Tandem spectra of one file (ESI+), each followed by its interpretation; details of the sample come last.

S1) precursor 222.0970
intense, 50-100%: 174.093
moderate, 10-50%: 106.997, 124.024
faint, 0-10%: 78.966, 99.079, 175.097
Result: Ion C9H20NOS2+, likely [M+H]+ of C9H19NOS2; structure open. Estimated probability 0.72. Observed at 203 s.
Fragment ions: 174.093 C8H16NOS+ | 124.024 C3H10NS2+ | 99.079 C6H11O+ | 78.966 CH3S2+

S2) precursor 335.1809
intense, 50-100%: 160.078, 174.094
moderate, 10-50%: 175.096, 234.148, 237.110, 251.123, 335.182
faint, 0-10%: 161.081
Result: Ion C15H31N2O2S2+, likely [M+H]+ of C15H30N2O2S2; structure open. Likely class: Fatty Acyls. Estimated probability 0.86. Observed at 207 s.
Ranked candidates for C15H30N2O2S2 [M+H]+: CCCCCC(=O)NCCSSCCNC(=O)CCCC (in silico) (9%) | CC(C)CCC(=O)NCCSSCCNC(=O)CC(C)C (in silico) (3%) | other (88%)
Fragment ions: 335.182 precursor | 251.123 C10H23N2OS2+ | 174.094 C8H16NOS+ | 160.078 C7H14NOS+

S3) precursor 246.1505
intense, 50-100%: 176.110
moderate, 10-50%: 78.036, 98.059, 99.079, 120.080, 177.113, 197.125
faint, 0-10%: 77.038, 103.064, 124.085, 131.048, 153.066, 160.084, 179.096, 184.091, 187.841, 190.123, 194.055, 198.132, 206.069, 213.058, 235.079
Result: Ranked ion formulas (unconfirmed): C12H24NO2S+ (score 0.33, explains 54%). Fragments with one fitting formula: 77.038 C6H5+. Observed at 217 s.

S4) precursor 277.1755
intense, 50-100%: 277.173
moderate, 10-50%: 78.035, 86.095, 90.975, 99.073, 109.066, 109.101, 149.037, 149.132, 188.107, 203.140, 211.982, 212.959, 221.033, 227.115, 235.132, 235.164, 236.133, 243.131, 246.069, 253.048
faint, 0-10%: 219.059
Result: Neutral losses: C2H2O to 235.164. Fragments with one fitting formula: 149.132 C11H17+, 109.101 C8H13+. Observed at 219 s.

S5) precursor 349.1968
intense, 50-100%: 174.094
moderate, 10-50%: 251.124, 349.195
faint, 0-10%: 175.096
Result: Ranked ion formulas (unconfirmed): C16H33N2O2S2+ (score 0.10, explains 65%). Observed at 229 s.

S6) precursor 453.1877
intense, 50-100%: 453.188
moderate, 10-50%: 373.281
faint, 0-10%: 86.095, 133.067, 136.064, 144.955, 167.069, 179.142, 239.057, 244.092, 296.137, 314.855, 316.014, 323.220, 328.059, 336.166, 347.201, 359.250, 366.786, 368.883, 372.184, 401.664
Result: Fragments with one fitting formula: 86.095 C5H12N+. Commonly read as 86.095 (leucine or isoleucine immonium), though other structures fit. Observed at 231 s.

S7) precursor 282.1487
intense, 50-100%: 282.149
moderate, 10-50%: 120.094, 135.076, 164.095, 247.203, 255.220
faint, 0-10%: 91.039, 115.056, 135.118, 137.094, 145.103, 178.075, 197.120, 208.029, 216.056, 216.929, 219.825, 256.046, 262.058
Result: Fragments with one fitting formula: 91.039 C3H7O3+. Observed at 235 s.

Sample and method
Source given for the study: Homo sapiens
Acquired on: maXis
Preparation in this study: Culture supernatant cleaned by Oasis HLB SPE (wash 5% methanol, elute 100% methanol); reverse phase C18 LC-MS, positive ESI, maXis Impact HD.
Material: culture supernatant
Medium: brain heart infusion broth
Setting: anaerobic
Strain: Megasphaera sp. DNF00912
Extract: SPE, 100% methanol elution
Method: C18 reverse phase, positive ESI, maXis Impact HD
Title: HMP cultures full set
